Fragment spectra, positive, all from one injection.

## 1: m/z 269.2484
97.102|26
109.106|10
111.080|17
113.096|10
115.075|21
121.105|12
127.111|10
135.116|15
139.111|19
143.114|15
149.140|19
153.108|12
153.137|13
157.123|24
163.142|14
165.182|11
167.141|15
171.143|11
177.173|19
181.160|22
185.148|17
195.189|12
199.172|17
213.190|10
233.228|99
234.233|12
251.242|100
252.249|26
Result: Mass differences fit 2 H2O to 233.228. Small ions: 157.123 C9H17O2+, 97.102 C7H13+. Formula: undetermined. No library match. Retention time: 449 s.

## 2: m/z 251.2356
109.100|34 C8H13+
111.116|8 C8H15+
136.121|21
151.149|20 C11H19+
163.144|24
178.160|14
207.166|17
233.030|16
233.224|83 C17H29+
251.238|100 C17H31O+ (precursor)
Result: Likely formula C17H30O ([M+H]+, ion C17H31O+). Retention time: 452 s.

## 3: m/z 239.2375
81.066|10
83.086|28 C6H11+
85.098|51
95.086|100 C7H11+
97.112|25
107.083|29
109.101|85 C8H13+
110.106|25
113.132|15 C8H17+
123.117|77 C9H15+
124.118|17
127.150|17
163.069|19
203.139|11
222.225|57
239.236|83 C16H31O+ (precursor)
Result: Likely formula C16H30O ([M+H]+, ion C16H31O+). Retention time: 459 s.
Candidates for C16H30O [M+H]+, with the chance of each: Muscone, CC1CCCCCCCCCCCCC(=O)C1: 0.38; other: 0.62

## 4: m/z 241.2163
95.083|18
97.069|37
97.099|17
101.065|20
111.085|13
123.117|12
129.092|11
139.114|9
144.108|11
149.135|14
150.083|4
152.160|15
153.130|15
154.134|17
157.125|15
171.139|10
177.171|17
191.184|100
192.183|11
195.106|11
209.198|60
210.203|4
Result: Small ions: 171.139 C10H19O2+, 129.092 C7H13O2+, 123.117 C9H15+. Formula: undetermined. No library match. Retention time: 455 s.

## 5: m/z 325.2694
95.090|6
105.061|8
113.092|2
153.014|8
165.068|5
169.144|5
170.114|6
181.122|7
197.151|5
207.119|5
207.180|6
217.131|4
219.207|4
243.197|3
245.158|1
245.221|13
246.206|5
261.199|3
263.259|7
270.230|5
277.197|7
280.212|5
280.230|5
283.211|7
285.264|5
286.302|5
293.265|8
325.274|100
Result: Ion formula C18H38NaO3+; adduct and structure open. This ion alone may not settle the call. Retention time: 447 s.

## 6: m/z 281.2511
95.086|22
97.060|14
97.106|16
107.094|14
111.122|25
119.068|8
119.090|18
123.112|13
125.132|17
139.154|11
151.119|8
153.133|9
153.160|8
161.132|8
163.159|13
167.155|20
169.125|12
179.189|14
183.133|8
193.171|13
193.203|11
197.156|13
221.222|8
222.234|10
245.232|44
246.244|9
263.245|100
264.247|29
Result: Formula: undetermined. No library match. Retention time: 450 s.

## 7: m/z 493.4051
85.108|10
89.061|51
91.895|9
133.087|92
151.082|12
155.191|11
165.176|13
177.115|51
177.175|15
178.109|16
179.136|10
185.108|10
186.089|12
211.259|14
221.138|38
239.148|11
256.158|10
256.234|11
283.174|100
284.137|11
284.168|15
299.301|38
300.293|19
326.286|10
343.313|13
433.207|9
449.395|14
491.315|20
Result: Ion formula probably C27H57O7+. This scan alone may not settle the call. Retention time: 464 s.

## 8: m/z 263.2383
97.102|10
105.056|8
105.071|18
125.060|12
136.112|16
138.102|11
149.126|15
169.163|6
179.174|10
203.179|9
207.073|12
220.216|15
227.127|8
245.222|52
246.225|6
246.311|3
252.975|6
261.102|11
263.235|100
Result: Ion formula C18H31O+; adduct and structure open. This scan alone may not settle the call. Retention time: 449 s.

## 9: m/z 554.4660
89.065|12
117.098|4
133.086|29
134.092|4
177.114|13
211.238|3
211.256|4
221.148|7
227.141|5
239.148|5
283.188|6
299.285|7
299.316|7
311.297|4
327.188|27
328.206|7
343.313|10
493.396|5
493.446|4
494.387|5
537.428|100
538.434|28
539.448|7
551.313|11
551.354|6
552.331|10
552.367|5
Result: Ion formula probably C29H64NO8+. This scan alone may not settle the call. Retention time: 459 s.

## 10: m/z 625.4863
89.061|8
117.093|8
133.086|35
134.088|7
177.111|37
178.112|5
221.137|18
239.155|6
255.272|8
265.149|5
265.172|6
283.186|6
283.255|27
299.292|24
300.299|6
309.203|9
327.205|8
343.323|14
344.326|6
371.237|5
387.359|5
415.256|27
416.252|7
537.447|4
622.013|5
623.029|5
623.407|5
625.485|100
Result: Ion formula probably C33H69O10+. This scan alone may not settle the call. Retention time: 457 s.

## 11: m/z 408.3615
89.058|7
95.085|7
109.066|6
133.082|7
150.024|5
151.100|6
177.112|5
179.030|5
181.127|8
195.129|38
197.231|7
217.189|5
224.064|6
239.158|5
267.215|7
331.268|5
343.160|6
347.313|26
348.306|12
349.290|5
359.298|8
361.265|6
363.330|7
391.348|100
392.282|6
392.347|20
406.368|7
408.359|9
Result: Small ions: 109.066 C7H9O+, 95.085 C7H11+. Formula: undetermined. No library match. Retention time: 447 s.

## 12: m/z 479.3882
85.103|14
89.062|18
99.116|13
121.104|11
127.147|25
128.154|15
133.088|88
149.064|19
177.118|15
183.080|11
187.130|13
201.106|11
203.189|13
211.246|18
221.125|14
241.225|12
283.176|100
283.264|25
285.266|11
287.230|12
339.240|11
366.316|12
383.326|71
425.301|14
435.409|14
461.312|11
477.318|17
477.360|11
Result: Small ions: 127.147 C9H19+, 99.116 C7H15+. Formula: undetermined. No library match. Retention time: 446 s.

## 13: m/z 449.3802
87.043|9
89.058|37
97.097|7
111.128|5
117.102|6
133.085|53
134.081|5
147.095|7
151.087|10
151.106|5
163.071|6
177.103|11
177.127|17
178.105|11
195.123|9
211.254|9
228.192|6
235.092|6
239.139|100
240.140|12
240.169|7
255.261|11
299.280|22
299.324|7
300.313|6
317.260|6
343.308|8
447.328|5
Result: Ion formula probably C25H53O6+. This scan alone may not settle the call. Retention time: 463 s.

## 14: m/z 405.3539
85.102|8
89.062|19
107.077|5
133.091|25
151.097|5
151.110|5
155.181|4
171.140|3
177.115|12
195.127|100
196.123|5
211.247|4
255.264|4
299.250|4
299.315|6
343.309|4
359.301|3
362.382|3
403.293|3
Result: Ion formula probably C23H49O5+. This scan alone may not settle the call. Much of the strong signal is not assigned to this ion. Retention time: 463 s.

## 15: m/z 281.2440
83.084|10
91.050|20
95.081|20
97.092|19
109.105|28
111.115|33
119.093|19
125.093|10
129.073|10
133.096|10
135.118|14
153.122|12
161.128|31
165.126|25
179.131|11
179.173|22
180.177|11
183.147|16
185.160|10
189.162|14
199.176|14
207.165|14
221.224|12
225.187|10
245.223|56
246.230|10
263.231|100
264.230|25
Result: Mass differences fit 2 H2O to 245.223, C2H4O2 to 221.224. Formula: undetermined. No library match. Retention time: 448 s.

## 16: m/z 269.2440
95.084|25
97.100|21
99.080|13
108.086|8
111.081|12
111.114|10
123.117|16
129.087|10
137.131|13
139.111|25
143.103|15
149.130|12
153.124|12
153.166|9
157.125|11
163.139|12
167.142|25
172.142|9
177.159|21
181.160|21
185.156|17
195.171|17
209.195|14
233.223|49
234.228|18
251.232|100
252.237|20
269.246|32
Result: Mass differences fit 2 H2O to 233.223. Small ions: 97.100 C7H13+. Formula: undetermined. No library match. Retention time: 446 s.

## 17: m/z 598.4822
89.046|5
89.058|7
97.102|6 C7H13+
107.074|5
111.125|5
118.095|5
133.086|45
177.113|36
178.119|5
211.241|10 C15H31+
219.164|5
221.136|14
233.177|6
239.234|6
240.153|6
295.152|7
299.293|12 C19H39O2+
321.208|5
327.200|8 C14H31O8+
343.336|5
371.228|8 C16H35O9+
413.301|5
449.389|6
537.447|12
538.434|10 C28H60NO8+
581.466|100 C31H65O9+
582.466|44
583.458|8
Result: Ion formula probably C31H68NO9+. This scan alone may not settle the call. Retention time: 461 s.
Candidates for C31H64O9 [M+NH4]+, with the chance of each: CCCCCCCCCCCCCCCOCCOCCOCCOCCOCCOCCOCCOCCO: 0.24; other: 0.76

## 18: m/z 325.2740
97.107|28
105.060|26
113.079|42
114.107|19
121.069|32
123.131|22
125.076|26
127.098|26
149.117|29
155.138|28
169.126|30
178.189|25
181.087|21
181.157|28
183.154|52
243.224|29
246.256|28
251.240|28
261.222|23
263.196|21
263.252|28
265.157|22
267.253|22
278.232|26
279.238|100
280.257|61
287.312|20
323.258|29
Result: Ion formula C20H37O3+; adduct and structure open. This scan alone may not settle the call. Much of the strong signal is not assigned to this ion. Retention time: 452 s.

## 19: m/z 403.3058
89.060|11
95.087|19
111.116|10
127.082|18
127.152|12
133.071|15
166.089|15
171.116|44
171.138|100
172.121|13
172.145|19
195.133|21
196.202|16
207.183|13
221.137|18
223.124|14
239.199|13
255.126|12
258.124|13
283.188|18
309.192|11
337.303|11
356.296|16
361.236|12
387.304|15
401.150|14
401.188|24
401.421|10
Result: Ion formula probably C22H43O6+. Much of the strong signal is not assigned to this ion. Retention time: 450 s.

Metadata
Species: Homo sapiens
Instrument: maXis
Preparation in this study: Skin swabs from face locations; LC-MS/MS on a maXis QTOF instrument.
Treatment: Colgate facial cleanser
Time: day 1, 4 hours after first use
Material: facial skin swab
Dataset: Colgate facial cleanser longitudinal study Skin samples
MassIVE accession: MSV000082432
